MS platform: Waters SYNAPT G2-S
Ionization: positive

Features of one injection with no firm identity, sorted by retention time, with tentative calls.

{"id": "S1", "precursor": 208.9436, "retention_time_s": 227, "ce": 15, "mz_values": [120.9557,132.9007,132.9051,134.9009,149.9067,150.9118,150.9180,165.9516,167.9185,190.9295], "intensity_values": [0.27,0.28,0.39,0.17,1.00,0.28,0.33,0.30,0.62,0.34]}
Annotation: Likely inorganic or metal-containing ion. This scan alone may not settle the call. Confidence 0.78.

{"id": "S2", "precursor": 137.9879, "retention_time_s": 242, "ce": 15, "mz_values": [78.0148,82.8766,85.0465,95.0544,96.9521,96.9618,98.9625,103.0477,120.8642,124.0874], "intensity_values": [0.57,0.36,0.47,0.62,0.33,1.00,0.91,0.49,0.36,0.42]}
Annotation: Likely inorganic or metal-containing ion. This scan alone may not settle the call. Confidence 0.78.

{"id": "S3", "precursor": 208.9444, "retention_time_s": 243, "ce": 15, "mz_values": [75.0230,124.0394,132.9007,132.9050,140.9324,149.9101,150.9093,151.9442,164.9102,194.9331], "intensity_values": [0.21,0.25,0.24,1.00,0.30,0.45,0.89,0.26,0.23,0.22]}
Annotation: Likely inorganic or metal-containing ion. This scan alone may not settle the call. Confidence 0.78.

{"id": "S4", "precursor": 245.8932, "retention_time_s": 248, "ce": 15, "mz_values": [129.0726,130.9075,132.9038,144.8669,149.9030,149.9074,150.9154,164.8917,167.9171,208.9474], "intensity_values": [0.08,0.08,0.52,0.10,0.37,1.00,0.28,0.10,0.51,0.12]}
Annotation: Likely inorganic or metal-containing ion. This scan alone may not settle the call. Confidence 0.78.

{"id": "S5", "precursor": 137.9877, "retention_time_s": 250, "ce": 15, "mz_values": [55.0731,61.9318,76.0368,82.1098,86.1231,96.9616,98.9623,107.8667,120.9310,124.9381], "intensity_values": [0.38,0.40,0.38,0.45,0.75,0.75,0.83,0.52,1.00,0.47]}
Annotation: Likely inorganic or metal-containing ion. This scan alone may not settle the call. Confidence 0.78.

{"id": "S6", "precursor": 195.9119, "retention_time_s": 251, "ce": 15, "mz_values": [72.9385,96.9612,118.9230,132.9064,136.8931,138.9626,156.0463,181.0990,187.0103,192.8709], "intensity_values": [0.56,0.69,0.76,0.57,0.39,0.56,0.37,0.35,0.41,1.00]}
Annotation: Likely inorganic or metal-containing ion. This scan alone may not settle the call. Confidence 0.78.

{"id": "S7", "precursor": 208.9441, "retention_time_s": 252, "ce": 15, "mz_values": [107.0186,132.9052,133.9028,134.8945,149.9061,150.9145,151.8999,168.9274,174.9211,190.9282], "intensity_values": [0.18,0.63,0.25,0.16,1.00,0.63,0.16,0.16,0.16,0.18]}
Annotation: Likely inorganic or metal-containing ion. Confidence 0.80.

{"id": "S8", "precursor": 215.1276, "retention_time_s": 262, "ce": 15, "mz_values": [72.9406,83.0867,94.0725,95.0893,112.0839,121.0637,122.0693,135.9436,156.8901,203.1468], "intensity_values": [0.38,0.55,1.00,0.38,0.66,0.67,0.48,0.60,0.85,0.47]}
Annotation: Precursor loses C5H8O4 to 83.0867.

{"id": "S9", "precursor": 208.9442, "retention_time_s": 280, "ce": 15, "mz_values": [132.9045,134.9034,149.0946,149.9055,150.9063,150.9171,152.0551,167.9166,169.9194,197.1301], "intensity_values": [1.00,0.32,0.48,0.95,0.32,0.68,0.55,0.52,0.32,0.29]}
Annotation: Likely inorganic or metal-containing ion. This scan alone may not settle the call. Confidence 0.78.

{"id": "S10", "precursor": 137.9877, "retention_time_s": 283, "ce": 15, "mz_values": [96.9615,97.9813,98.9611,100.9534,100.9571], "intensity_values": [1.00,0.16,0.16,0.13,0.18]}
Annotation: Likely inorganic or metal-containing ion. This scan alone may not settle the call. Confidence 0.78.

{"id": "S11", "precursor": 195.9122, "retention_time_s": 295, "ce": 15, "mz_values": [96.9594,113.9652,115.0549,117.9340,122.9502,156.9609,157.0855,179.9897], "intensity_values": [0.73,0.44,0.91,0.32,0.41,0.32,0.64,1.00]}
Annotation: Likely inorganic or metal-containing ion. This scan alone may not settle the call. Confidence 0.78.

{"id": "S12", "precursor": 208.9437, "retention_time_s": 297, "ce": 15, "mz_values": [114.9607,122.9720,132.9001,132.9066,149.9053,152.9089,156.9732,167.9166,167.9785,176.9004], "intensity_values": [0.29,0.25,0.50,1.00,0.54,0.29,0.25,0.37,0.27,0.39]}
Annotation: Likely inorganic or metal-containing ion. This scan alone may not settle the call. Confidence 0.78.

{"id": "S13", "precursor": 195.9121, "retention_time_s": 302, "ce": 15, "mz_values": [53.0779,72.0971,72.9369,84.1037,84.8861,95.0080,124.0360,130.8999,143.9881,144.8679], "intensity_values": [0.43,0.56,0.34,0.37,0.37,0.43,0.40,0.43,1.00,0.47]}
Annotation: Likely inorganic or metal-containing ion. This scan alone may not settle the call. Confidence 0.77.

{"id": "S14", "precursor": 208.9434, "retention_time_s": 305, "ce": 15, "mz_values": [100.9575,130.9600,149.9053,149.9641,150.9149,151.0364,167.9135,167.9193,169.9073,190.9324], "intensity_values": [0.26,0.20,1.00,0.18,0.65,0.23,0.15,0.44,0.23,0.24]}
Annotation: Likely inorganic or metal-containing ion. This scan alone may not settle the call. Confidence 0.78.

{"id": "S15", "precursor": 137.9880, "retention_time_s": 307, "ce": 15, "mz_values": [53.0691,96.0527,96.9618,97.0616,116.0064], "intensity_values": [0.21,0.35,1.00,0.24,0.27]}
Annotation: Likely inorganic or metal-containing ion. This scan alone may not settle the call. Confidence 0.76.

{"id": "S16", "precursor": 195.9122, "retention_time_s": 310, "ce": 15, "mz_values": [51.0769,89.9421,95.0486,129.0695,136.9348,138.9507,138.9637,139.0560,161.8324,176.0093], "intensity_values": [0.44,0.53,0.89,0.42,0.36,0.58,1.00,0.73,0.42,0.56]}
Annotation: Likely inorganic or metal-containing ion. This scan alone may not settle the call. Confidence 0.78.

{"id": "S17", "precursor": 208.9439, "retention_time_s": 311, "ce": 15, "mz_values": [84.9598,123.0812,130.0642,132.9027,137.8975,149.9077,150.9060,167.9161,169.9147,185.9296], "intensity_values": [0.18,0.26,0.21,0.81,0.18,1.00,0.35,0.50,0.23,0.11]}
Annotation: Likely inorganic or metal-containing ion. Confidence 0.80.

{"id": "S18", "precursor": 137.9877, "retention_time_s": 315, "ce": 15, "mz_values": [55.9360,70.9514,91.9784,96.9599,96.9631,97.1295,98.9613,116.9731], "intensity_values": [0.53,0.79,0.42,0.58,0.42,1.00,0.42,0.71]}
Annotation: Likely inorganic or metal-containing ion. This scan alone may not settle the call. Confidence 0.78.

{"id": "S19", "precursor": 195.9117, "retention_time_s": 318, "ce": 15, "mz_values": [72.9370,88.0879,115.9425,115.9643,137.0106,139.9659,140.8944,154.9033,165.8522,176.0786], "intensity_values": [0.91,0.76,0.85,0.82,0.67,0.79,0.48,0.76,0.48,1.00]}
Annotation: Likely inorganic or metal-containing ion. This scan alone may not settle the call. Confidence 0.78.

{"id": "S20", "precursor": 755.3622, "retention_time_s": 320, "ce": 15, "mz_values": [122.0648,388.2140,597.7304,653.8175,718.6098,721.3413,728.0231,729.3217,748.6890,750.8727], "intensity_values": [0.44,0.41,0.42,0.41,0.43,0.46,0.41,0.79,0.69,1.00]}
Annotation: Likely multiply charged ion. Another ion of the same compound would help confirm this. Confidence 0.90. The spectrum may be mixed.

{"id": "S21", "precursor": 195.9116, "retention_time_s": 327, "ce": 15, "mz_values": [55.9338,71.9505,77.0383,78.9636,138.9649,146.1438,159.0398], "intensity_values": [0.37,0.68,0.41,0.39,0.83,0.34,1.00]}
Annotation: Likely inorganic or metal-containing ion. This scan alone may not settle the call. Confidence 0.76.

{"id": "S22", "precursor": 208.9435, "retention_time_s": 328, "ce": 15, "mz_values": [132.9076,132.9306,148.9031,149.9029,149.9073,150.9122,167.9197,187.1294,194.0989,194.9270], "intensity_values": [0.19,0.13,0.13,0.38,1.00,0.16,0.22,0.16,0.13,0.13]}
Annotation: Likely inorganic or metal-containing ion. This scan alone may not settle the call. Confidence 0.77.

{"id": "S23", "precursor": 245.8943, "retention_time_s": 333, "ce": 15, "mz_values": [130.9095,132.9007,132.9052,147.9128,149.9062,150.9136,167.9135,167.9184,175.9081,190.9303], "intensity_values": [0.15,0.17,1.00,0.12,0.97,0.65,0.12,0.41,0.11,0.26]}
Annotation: Likely inorganic or metal-containing ion. Confidence 0.80.

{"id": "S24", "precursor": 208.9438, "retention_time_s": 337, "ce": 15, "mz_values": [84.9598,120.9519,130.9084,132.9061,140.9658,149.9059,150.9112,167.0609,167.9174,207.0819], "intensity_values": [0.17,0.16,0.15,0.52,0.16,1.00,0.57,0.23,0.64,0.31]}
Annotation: Likely inorganic or metal-containing ion. Confidence 0.80.

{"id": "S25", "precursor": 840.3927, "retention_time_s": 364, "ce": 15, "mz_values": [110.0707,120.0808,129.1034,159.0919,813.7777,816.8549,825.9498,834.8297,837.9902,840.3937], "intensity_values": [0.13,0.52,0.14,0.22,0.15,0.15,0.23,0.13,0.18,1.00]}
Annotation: No annotation. The spectrum may be mixed.

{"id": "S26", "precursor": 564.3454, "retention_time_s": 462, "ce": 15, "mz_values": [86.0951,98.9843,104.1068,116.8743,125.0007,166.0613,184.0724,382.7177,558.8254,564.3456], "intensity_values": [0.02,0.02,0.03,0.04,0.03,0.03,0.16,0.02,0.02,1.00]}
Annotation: No annotation. The spectrum may be mixed.

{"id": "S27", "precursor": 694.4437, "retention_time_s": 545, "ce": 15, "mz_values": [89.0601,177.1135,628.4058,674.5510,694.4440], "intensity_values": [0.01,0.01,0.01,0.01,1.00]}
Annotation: Likely multiply charged ion. Another ion of the same compound would help confirm this. Confidence 0.90. The spectrum may be mixed.

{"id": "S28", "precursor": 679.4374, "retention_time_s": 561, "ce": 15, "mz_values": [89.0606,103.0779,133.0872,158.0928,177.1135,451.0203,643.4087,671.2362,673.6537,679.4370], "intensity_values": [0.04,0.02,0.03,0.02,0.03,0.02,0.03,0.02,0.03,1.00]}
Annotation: Best ion formula, uncertain: C36H64NaO10+. This spectrum alone may not be enough to confirm it. The spectrum may be mixed.

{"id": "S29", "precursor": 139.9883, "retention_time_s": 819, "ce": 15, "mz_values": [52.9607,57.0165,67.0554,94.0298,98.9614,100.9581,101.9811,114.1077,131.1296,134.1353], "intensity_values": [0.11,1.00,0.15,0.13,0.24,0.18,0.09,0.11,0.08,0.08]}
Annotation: Likely inorganic or metal-containing ion. This scan alone may not settle the call. Confidence 0.77.

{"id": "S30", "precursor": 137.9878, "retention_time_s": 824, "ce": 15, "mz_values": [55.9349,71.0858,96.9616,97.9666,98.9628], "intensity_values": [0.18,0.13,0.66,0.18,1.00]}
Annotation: Likely inorganic or metal-containing ion. This scan alone may not settle the call. Confidence 0.78.
